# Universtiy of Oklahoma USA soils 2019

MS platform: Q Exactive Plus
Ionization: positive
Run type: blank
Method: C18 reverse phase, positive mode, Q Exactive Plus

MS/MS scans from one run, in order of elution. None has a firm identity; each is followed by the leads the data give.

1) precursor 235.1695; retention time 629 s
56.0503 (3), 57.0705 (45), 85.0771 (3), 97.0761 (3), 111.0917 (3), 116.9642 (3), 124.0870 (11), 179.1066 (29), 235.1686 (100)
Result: Likely 3,5-Ditert-butyl-4-hydroxybenzaldehyde, CC(C)(C)c1cc(C=O)cc(C(C)(C)C)c1O (C15H22O2, [M+H]+).
Possible structures for C15H22O2 [M+H]+ (probability): 75% 3,5-Ditert-butyl-4-hydroxybenzaldehyde, CC(C)(C)c1cc(C=O)cc(C(C)(C)C)c1O; 8% 3,5-Di-tert-butylsalicylaldehyde, CC(C)(C)c1cc(C=O)c(O)c(C(C)(C)C)c1; 17% none of these
Peak assignments: 57.0705 C4H9+ loss of C11H14O2; 179.1066 C11H15O2+ loss of C4H8; 235.1686 C15H23O2+ precursor

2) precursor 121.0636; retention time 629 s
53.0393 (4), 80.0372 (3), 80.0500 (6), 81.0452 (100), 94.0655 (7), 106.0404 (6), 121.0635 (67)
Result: Fragments with one fitting formula: 81.0452 C4H5N2+, 80.0500 C5H6N+.

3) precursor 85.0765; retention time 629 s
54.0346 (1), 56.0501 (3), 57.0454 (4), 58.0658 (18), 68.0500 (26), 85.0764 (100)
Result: C4H9N2+; most likely C4H8N2 as [M+H]+. No structure assigned.
Possible structures for C4H8N2 [M+H]+ (probability): 11% 4-aminobutanenitrile, N#CCCCN; 4% 2-methylpropane-1,3-diimine, CC(C=N)C=N; 85% none of these
Peak assignments: 56.0501 C3H6N+ loss of CH3N; 57.0454 C2H5N2+ loss of C2H4; 58.0658 C3H8N+ loss of HCN; 68.0500 C4H6N+ loss of NH3; 85.0764 C4H9N2+ precursor

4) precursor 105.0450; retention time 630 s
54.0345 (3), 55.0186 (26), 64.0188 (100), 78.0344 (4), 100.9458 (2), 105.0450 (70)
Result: Ion formula probably C6H5N2+. A better scan would help confirm this.
Peak assignments: 64.0188 C4H2N+ loss of C2H3N; 105.0450 C6H5N2+ precursor

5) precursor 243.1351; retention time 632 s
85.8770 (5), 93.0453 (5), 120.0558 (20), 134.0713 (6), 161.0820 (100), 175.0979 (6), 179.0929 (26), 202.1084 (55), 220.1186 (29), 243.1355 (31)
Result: No confident match or formula.

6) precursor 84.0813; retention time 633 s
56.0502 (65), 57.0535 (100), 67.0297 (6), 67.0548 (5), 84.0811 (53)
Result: C5H10N+; most likely C5H9N as [M+H]+. No structure assigned.

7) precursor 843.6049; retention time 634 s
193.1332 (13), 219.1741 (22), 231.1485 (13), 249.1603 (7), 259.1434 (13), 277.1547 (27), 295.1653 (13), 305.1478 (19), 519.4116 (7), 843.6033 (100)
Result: No annotation.

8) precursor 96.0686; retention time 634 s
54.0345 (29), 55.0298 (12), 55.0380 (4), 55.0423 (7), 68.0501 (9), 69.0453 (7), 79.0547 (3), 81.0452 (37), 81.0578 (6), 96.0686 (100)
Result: Fragments with one fitting formula: 81.0452 C4H5N2+, 69.0453 C3H5N2+, 68.0501 C4H6N+, 55.0298 C2H3N2+, 54.0345 C3H4N+.

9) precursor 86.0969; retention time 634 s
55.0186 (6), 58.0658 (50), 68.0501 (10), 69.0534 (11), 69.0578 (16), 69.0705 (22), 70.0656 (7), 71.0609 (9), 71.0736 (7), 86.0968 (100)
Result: C5H12N+; most likely C5H11N as [M+H]+. No structure assigned. Class: Organonitrogen compounds.
Peak assignments: 58.0658 C3H8N+ loss of C2H4; 69.0705 C5H9+ loss of NH3; 70.0656 C4H8N+ loss of CH4; 86.0968 C5H12N+ precursor

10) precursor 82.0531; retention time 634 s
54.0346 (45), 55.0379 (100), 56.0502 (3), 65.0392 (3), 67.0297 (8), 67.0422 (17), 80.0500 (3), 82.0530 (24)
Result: Fragments with one fitting formula: 67.0297 C3H3N2+, 54.0346 C3H4N+.

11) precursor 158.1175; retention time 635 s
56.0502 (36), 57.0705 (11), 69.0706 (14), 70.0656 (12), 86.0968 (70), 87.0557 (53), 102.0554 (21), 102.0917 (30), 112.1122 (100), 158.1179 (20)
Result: C8H16NO2+; most likely C8H15NO2 as [M+H]+. No structure assigned.
Possible structures for C8H15NO2 [M+H]+ (probability): 13% 2-(ethenylamino)-4-methylpentanoic acid, C=CNC(CC(C)C)C(=O)O; 4% 2-methyl-4-(2-methylpropyl)-1,3-oxazolidin-5-one, CC(C)CC1NC(C)OC1=O; 83% none of these
Peak assignments: 56.0502 C3H6N+ loss of C5H10O2; 57.0705 C4H9+ loss of C4H7NO2; 69.0706 C5H9+ loss of C3H7NO2; 70.0656 C4H8N+ loss of C4H8O2; 86.0968 C5H12N+ loss of C3H4O2; 102.0554 C4H8NO2+ loss of C4H8; 102.0917 C5H12NO+ loss of C3H4O; 112.1122 C7H14N+ loss of CH2O2; 158.1179 C8H16NO2+ precursor

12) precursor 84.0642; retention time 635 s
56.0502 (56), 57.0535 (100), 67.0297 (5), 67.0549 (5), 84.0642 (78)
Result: Mass differences fit HCN to 57.0535.

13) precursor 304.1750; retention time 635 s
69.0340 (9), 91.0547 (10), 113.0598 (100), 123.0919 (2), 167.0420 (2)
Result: Likely C=C(C)C(=O)OCCOCCOCCOC(=O)C(=C)C (C14H22O6, [M+NH4]+). Class: Carboxylic acids and derivatives.
Possible structures for C14H22O6 [M+NH4]+ (probability): 75% C=C(C)C(=O)OCCOCCOCCOC(=O)C(=C)C; 25% none of these
Peak assignments: 69.0340 C4H5O+; 91.0547 C7H7+; 113.0598 C6H9O2+ loss of C8H17NO4

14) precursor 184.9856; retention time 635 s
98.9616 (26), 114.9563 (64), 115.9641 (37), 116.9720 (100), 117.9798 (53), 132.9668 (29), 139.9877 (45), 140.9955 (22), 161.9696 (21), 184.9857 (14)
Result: Reads as inorganic or metal-containing ion.

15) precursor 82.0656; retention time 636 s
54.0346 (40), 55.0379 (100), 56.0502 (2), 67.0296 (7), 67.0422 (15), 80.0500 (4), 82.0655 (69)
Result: C5H8N+; most likely C5H7N as [M+H]+. No structure assigned.
